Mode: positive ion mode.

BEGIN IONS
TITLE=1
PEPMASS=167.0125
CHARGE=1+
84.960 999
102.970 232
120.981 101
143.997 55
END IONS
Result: Likely calcium adduct ion: CaC5H7N2O2+. Estimated probability 0.89. Retention time: 4.9 min.

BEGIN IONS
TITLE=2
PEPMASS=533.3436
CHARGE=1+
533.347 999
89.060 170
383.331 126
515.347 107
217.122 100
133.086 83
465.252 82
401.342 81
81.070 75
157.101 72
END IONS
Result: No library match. No formula scored well. Fragments with one fitting formula: 157.101 C12H13+, 89.060 C4H9O2+, 81.070 C6H9+. Often a marker: 89.060 (polyethylene glycol unit); isomers are possible. Retention time: 4.7 min.

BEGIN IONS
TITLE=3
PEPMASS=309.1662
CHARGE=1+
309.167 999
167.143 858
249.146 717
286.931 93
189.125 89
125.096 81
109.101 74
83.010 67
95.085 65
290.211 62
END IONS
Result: Best ion formula, uncertain: C15H26NaO5+. This scan alone may not settle the call. Estimated probability 0.68. Retention time: 4.9 min.
Peak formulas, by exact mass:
  309.167 = C15H26NaO5+ (precursor)
  249.146 = C13H22NaO3+ loss of C2H4O2
  189.125 = C11H18NaO+
  167.143 = C11H19O+
  125.096 = C8H13O+
  109.101 = C8H13+
  95.085 = C7H11+
  83.010 = C2H4NaO2+

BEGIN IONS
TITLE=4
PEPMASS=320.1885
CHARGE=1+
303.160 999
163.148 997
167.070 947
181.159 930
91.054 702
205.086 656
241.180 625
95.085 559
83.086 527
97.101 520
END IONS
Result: C15H30NO4S+; most likely C15H29NO4S as [M+H]+. No structure assigned. Likely class: Carboxylic acids and derivatives. Estimated probability 0.92. Retention time: 4.8 min.
Chance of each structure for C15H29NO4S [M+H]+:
  CCCCCCCCCC(CC(=O)O)SCC(N)C(=O)O (in silico) (0.18)
  none of these (0.82)
Peak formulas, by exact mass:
  241.180 = C14H25O3+ loss of CH5NOS
  181.159 = C12H21O+
  167.070 = C9H11O3+
  163.148 = C12H19+
  97.101 = C7H13+
  95.085 = C7H11+
  91.054 = C7H7+
  83.086 = C6H11+

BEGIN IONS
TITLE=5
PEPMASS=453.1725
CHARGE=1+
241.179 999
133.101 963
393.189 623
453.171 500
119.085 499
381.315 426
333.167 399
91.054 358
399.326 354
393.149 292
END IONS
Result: C20H30NaO10+; most likely C20H30O10 as [M+Na]+. No structure assigned. This scan alone may not settle the call. Estimated probability 0.78. Retention time: 4.9 min.
Chance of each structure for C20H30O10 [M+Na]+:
  CC(=O)OC(C)CC(CC(CC1CC(OC(C)=O)CC(=O)O1)OC(C)=O)OC(C)=O (0.16)
  CC(=O)OCC1C(COC(C)=O)C(COC(C)=O)C(COC(C)=O)C1COC(C)=O (0.03)
  none of these (0.81)
Peak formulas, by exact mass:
  453.171 = C20H30NaO10+ (precursor)
  333.167 = C17H26NaO5+
  241.179 = C14H25O3+
  119.085 = C9H11+
  91.054 = C7H7+

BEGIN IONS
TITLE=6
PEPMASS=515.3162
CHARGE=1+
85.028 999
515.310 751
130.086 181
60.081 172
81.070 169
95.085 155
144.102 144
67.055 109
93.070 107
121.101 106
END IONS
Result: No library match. No formula scored well. Fragments with one fitting formula: 144.102 C7H14NO2+, 130.086 C6H12NO2+, 121.101 C9H13+, 95.085 C7H11+, 93.070 C7H9+, 85.028 C4H5O2+, 81.070 C6H9+, 67.055 C5H7+, 60.081 C3H10N+. Often a marker: 85.028 (the acylcarnitine marker); isomers are possible. Retention time: 5.0 min.

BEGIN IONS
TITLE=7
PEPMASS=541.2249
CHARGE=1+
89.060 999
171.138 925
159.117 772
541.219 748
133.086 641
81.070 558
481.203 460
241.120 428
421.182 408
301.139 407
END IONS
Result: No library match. Formula candidates: C24H38NaO12+ (96% of fragment height). Neutral losses: C2H4O2 to 481.203. Fragments with one fitting formula: 171.138 C10H19O2+, 159.117 C12H15+, 89.060 C4H9O2+, 81.070 C6H9+. Often a marker: 89.060 (polyethylene glycol unit); isomers are possible. Retention time: 4.8 min.

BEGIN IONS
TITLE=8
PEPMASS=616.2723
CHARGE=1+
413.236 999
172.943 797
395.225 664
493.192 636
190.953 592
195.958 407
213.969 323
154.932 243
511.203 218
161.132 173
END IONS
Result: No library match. No formula scored well. Fragments with one fitting formula: 161.132 C12H17+. Retention time: 4.9 min.

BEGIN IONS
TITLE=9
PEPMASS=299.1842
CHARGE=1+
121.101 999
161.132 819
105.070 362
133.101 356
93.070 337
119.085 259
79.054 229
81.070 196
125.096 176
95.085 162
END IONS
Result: C16H27O5+; most likely C16H26O5 as [M+H]+. No structure assigned. Estimated probability 0.75. Retention time: 4.8 min.
Peak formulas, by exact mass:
  161.132 = C12H17+
  125.096 = C8H13O+
  121.101 = C9H13+
  119.085 = C9H11+
  105.070 = C8H9+
  95.085 = C7H11+
  93.070 = C7H9+
  81.070 = C6H9+
  79.054 = C6H7+

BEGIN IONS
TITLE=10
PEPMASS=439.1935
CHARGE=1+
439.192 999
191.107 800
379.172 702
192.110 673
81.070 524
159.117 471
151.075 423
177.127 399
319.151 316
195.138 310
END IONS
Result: C20H32NaO9+; most likely C20H32O9 as [M+Na]+. No structure assigned. This scan alone may not settle the call. Estimated probability 0.89. Retention time: 5.0 min.
Peak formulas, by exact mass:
  439.192 = C20H32NaO9+ (precursor)
  379.172 = C18H28NaO7+ loss of C2H4O2
  319.151 = C16H24NaO5+
  195.138 = C12H19O2+
  191.107 = C12H15O2+
  177.127 = C12H17O+
  159.117 = C12H15+
  151.075 = C9H11O2+
  81.070 = C6H9+

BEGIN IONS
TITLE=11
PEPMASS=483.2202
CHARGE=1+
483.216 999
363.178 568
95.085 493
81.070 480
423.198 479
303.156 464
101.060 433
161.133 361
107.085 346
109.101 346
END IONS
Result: Best ion formula, uncertain: C22H36NaO10+. This ion alone may not settle the call. Estimated probability 0.89. Retention time: 5.0 min.
Peak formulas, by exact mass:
  483.216 = C22H36NaO10+ (precursor)
  423.198 = C20H32NaO8+ loss of C2H4O2
  363.178 = C18H28NaO6+
  303.156 = C16H24NaO4+
  161.133 = C12H17+
  109.101 = C8H13+
  107.085 = C8H11+
  101.060 = C5H9O2+
  95.085 = C7H11+
  81.070 = C6H9+

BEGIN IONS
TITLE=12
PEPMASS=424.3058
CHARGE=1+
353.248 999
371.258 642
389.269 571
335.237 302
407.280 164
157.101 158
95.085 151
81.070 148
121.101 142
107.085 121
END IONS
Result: Likely CC(CCC(=O)O)C1CCC2C3C(=O)C(O)C4CC(O)CCC4(C)C3CCC12C or a close isomer (C24H38O5, [M+NH4]+). Likely class: Steroids and steroid derivatives. Estimated probability 0.73. Retention time: 4.8 min.
Chance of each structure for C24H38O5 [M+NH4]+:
  CC(CCC(=O)O)C1CCC2C3C(=O)C(O)C4CC(O)CCC4(C)C3CCC12C (0.14)
  none of these (0.86)
Peak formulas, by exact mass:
  407.280 = C24H39O5+ loss of NH3
  389.269 = C24H37O4+ loss of H2O + NH3
  371.258 = C24H35O3+ loss of 2 H2O + NH3
  353.248 = C24H33O2+ loss of H9NO3
  335.237 = C24H31O+ loss of H11NO4
  157.101 = C12H13+
  121.101 = C9H13+
  107.085 = C8H11+
  95.085 = C7H11+
  81.070 = C6H9+

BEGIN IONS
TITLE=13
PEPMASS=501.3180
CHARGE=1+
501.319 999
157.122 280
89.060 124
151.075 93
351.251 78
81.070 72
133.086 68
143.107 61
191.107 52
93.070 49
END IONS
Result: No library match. No formula scored well. Fragments with one fitting formula: 157.122 C9H17O2+, 143.107 C8H15O2+, 93.070 C7H9+, 89.060 C4H9O2+, 81.070 C6H9+. Often a marker: 89.060 (polyethylene glycol unit); isomers are possible. Retention time: 4.8 min.

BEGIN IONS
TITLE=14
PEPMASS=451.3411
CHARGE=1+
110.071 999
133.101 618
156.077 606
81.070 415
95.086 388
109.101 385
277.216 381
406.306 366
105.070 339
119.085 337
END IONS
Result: Best ion formula, uncertain: C27H47O5+. This scan alone may not settle the call. Estimated probability 0.88. Retention time: 4.7 min.
Peak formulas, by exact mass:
  406.306 = C25H42O4+•
  277.216 = C18H29O2+
  119.085 = C9H11+
  109.101 = C8H13+
  105.070 = C8H9+
  95.086 = C7H11+
  81.070 = C6H9+

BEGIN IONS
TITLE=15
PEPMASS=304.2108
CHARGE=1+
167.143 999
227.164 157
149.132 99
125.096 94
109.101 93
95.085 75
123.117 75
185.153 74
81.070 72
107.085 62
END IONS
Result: C15H30NO5+; most likely C15H26O5 as [M+NH4]+. No structure assigned. Estimated probability 0.81. Retention time: 4.9 min.
Peak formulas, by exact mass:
  227.164 = C13H23O3+ loss of C2H7NO2
  185.153 = C11H21O2+
  167.143 = C11H19O+
  149.132 = C11H17+
  125.096 = C8H13O+
  123.117 = C9H15+
  109.101 = C8H13+
  107.085 = C8H11+
  95.085 = C7H11+
  81.070 = C6H9+

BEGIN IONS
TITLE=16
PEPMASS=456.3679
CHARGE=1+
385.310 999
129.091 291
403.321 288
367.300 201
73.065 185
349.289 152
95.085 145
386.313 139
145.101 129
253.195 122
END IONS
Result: Tentatively CC(O)C(O)CCC(C)C1CCC2C3C(O)CC4CC(O)CCC4(C)C3CC(O)C12C or a related isomer (C26H46O5, [M+NH4]+). Likely class: Steroids and steroid derivatives. Estimated probability 0.52. Retention time: 4.8 min.
Chance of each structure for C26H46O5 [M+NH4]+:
  CC(O)C(O)CCC(C)C1CCC2C3C(O)CC4CC(O)CCC4(C)C3CC(O)C12C (0.22)
  CC(CCC(O)CCO)C1CCC2C3C(O)CC4CC(O)CCC4(C)C3CC(O)C12C (0.13)
  none of these (0.65)
Peak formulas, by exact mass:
  403.321 = C26H43O3+ loss of 2 H2O + NH3
  385.310 = C26H41O2+ loss of H9NO3
  367.300 = C26H39O+ loss of H11NO4
  145.101 = C11H13+
  129.091 = C7H13O2+
  95.085 = C7H11+
  73.065 = C4H9O+

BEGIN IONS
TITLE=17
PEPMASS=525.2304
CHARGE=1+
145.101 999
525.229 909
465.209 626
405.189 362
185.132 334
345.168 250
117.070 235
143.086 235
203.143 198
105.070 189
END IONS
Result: C24H38NaO11+; most likely C24H38O11 as [M+Na]+. No structure assigned. Estimated probability 0.77. Retention time: 4.8 min.
Peak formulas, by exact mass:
  525.229 = C24H38NaO11+ (precursor)
  465.209 = C22H34NaO9+ loss of C2H4O2
  345.168 = C18H26NaO5+
  203.143 = C14H19O+
  185.132 = C14H17+
  145.101 = C11H13+
  143.086 = C11H11+
  117.070 = C9H9+
  105.070 = C8H9+

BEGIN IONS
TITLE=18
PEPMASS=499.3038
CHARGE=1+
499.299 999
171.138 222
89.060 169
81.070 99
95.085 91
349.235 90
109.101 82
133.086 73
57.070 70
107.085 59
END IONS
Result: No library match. No formula scored well. Fragments with one fitting formula: 171.138 C10H19O2+, 109.101 C8H13+, 107.085 C8H11+, 95.085 C7H11+, 89.060 C4H9O2+, 81.070 C6H9+, 57.070 C4H9+. Often a marker: 89.060 (polyethylene glycol unit); isomers are possible. Retention time: 4.7 min.

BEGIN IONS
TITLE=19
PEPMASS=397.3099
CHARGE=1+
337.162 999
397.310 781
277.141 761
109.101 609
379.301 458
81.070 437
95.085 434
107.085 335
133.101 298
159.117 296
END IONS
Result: The ion is C27H41O2+. Likely class: Steroids and steroid derivatives. Estimated probability 1.00. Retention time: 4.7 min.
Peak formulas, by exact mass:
  397.310 = C27H41O2+ (precursor)
  379.301 = C27H39O+ loss of H2O
  159.117 = C12H15+
  109.101 = C8H13+
  107.085 = C8H11+
  95.085 = C7H11+
  81.070 = C6H9+

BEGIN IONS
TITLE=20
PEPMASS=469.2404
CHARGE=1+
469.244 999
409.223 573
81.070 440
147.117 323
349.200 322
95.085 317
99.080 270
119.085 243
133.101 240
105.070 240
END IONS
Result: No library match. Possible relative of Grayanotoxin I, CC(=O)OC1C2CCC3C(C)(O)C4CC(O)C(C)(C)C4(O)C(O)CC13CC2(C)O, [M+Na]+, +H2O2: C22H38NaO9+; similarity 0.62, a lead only. Formula candidates: C24H37O9+ (100% of fragment height). Fragments with one fitting formula: 147.117 C11H15+, 119.085 C9H11+, 105.070 C8H9+, 99.080 C6H11O+, 95.085 C7H11+, 81.070 C6H9+. Retention time: 4.9 min.

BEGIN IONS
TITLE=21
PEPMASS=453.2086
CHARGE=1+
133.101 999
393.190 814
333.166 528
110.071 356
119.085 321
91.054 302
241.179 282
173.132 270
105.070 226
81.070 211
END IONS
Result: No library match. Formula candidates: C19H29N6O7+ (96% of fragment height). Fragments with one fitting formula: 173.132 C13H17+, 119.085 C9H11+, 110.071 C5H8N3+, 105.070 C8H9+, 91.054 C7H7+, 81.070 C6H9+. Often a marker: 110.071 (histidine immonium), 91.054 (benzyl or tropylium); isomers are possible. Retention time: 4.9 min.

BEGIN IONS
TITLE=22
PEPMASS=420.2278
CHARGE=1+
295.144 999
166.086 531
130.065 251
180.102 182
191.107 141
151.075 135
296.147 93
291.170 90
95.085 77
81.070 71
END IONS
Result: C25H30N3O3+; most likely C25H29N3O3 as [M+H]+. No structure assigned. Estimated probability 0.78. Retention time: 4.8 min.
Peak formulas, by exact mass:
  295.144 = C18H19N2O2+
  291.170 = C16H23N2O3+
  191.107 = C12H15O2+
  180.102 = C10H14NO2+
  166.086 = C9H12NO2+
  151.075 = C9H11O2+
  130.065 = C9H8N+
  95.085 = C7H11+
  81.070 = C6H9+

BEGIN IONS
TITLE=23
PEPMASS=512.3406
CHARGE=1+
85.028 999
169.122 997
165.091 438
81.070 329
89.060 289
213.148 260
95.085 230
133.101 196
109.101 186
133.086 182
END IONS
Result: C24H50NO10+; most likely C24H46O10 as [M+NH4]+. No structure assigned. This scan alone may not settle the call. Estimated probability 0.84. Retention time: 4.8 min.
Peak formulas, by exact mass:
  213.148 = C12H21O3+
  169.122 = C10H17O2+
  165.091 = C10H13O2+
  109.101 = C8H13+
  95.085 = C7H11+
  89.060 = C4H9O2+
  85.028 = C4H5O2+
  81.070 = C6H9+

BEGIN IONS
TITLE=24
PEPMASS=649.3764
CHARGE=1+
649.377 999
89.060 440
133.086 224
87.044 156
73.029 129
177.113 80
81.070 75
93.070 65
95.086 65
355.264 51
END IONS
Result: C30H58NaO13+; most likely C30H58O13 as [M+Na]+. No structure assigned. This ion alone may not settle the call. Estimated probability 0.79. Retention time: 4.9 min.
Peak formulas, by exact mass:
  649.377 = C30H58NaO13+ (precursor)
  355.264 = C24H35O2+
  177.113 = C8H17O4+
  95.086 = C7H11+
  93.070 = C7H9+
  89.060 = C4H9O2+
  87.044 = C4H7O2+
  81.070 = C6H9+
  73.029 = C3H5O2+

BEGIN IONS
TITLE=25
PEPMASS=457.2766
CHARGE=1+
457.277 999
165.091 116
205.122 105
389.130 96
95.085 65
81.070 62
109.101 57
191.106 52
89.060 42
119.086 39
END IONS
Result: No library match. No formula scored well. Fragments with one fitting formula: 119.086 C9H11+, 109.101 C8H13+, 95.085 C7H11+, 89.060 C4H9O2+, 81.070 C6H9+. Often a marker: 89.060 (polyethylene glycol unit); isomers are possible. Retention time: 5.0 min.

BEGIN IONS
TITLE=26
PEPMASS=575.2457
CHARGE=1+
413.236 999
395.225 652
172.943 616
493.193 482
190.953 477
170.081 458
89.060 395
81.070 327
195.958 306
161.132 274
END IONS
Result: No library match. No formula scored well. Fragments with one fitting formula: 161.132 C12H17+, 89.060 C4H9O2+, 81.070 C6H9+. Often a marker: 89.060 (polyethylene glycol unit); isomers are possible. Retention time: 4.9 min.

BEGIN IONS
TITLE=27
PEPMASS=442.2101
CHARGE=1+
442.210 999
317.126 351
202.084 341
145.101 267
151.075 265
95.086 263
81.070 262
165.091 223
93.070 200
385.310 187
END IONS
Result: C25H29N3NaO3+; most likely C25H29N3O3 as [M+Na]+. No structure assigned. This scan alone may not settle the call. Estimated probability 0.73. Retention time: 4.8 min.
Peak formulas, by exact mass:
  442.210 = C25H29N3NaO3+ (precursor)
  317.126 = C18H18N2NaO2+
  202.084 = C10H13NNaO2+
  165.091 = C10H13O2+
  151.075 = C9H11O2+
  145.101 = C11H13+
  95.086 = C7H11+
  93.070 = C7H9+
  81.070 = C6H9+

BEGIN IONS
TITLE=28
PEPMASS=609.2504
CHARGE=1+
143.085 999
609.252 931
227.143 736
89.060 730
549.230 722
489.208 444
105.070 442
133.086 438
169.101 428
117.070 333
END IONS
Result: C28H42NaO13+; most likely C28H42O13 as [M+Na]+. No structure assigned. Estimated probability 0.80. Retention time: 4.9 min.
Peak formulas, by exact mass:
  609.252 = C28H42NaO13+ (precursor)
  549.230 = C26H38NaO11+ loss of C2H4O2
  489.208 = C24H34NaO9+
  227.143 = C16H19O+
  169.101 = C13H13+
  143.085 = C11H11+
  117.070 = C9H9+
  105.070 = C8H9+
  89.060 = C4H9O2+

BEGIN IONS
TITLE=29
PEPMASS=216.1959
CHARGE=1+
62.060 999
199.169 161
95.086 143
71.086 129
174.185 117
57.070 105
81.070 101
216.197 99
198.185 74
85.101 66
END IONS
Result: [M+H]+ of C12H25NO2; best candidate, uncertain: NAE 10:0, CCCCCCCCCC(=O)NCCO. Likely class: Organonitrogen compounds. Estimated probability 0.64. Retention time: 4.8 min.
Chance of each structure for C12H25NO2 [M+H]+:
  NAE 10:0, CCCCCCCCCC(=O)NCCO (0.64)
  1-(2-hydroxyethylamino)dec-1-en-2-ol, CCCCCCCCC(O)=CNCCO (0.03)
  none of these (0.33)
Peak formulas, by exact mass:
  216.197 = C12H26NO2+ (precursor)
  199.169 = C12H23O2+ loss of NH3
  198.185 = C12H24NO+ loss of H2O
  174.185 = C10H24NO+ loss of C2H2O
  95.086 = C7H11+
  85.101 = C6H13+
  81.070 = C6H9+
  71.086 = C5H11+
  62.060 = C2H8NO+
  57.070 = C4H9+

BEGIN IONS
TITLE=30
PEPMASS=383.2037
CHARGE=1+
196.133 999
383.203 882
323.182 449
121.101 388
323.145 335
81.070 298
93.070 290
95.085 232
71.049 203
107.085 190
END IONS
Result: C18H32NaO7+; most likely C18H32O7 as [M+Na]+. No structure assigned. Estimated probability 0.92. Retention time: 4.7 min.
Peak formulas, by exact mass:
  383.203 = C18H32NaO7+ (precursor)
  323.182 = C16H28NaO5+ loss of C2H4O2
  323.145 = C15H24NaO6+ loss of C3H8O
  121.101 = C9H13+
  107.085 = C8H11+
  95.085 = C7H11+
  93.070 = C7H9+
  81.070 = C6H9+
  71.049 = C4H7O+

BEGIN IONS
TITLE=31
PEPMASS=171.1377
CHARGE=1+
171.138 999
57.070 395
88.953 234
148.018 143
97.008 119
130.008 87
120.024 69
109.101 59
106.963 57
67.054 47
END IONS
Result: Tentatively 2-hydroxyethyl octanoate, CCCCCCCC(=O)OCCO or a related isomer (C10H20O3, [M+H-H2O]+). Retention time: 4.9 min.

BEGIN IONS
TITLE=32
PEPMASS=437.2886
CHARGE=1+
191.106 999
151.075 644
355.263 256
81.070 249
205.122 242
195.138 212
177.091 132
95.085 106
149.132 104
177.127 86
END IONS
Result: C25H41O6+; most likely C25H40O6 as [M+H]+. No structure assigned. Estimated probability 0.83. Retention time: 4.9 min.
Peak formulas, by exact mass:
  355.263 = C24H35O2+ loss of CH6O4
  205.122 = C13H17O2+
  195.138 = C12H19O2+
  191.106 = C12H15O2+
  177.127 = C12H17O+
  177.091 = C11H13O2+
  151.075 = C9H11O2+
  149.132 = C11H17+
  95.085 = C7H11+
  81.070 = C6H9+

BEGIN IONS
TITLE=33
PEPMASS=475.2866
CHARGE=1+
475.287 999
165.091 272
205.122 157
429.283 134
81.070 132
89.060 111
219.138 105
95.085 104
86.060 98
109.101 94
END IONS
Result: Best ion formula, uncertain: C28H43O4S+. This scan alone may not settle the call. Estimated probability 0.80. Retention time: 4.8 min.
Peak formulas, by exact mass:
  475.287 = C28H43O4S+ (precursor)
  429.283 = C27H41O2S+ loss of CH2O2
  219.138 = C14H19O2+
  205.122 = C13H17O2+
  165.091 = C10H13O2+
  109.101 = C8H13+
  95.085 = C7H11+
  81.070 = C6H9+

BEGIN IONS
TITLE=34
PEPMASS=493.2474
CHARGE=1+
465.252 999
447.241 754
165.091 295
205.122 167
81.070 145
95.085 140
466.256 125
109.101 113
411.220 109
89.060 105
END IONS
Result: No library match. Formula candidates: C32H33N2O3+ (92% of fragment height). The first would be C32H32N2O3 as [M+H]+. Assuming C32H33N2O3+: assigned ions: 465.252 C31H33N2O2+, 447.241 C31H31N2O+, 205.122 C13H17O2+, 165.091 C10H13O2+, 109.101 C8H13+, 95.085 C7H11+, 81.070 C6H9+. Neutral losses: CO to 465.252, CH2O2 to 447.241. Retention time: 4.9 min.

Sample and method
Source: Homo sapiens
Instrument: Q Exactive
Study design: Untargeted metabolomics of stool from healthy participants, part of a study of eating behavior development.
Sample metadata: extract: ethanol-water (9:1); clinical group: healthy; method: C18 RP-UHPLC, Q Exactive, positive mode; material: stool
Title: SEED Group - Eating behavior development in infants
Keywords: Metabolomics
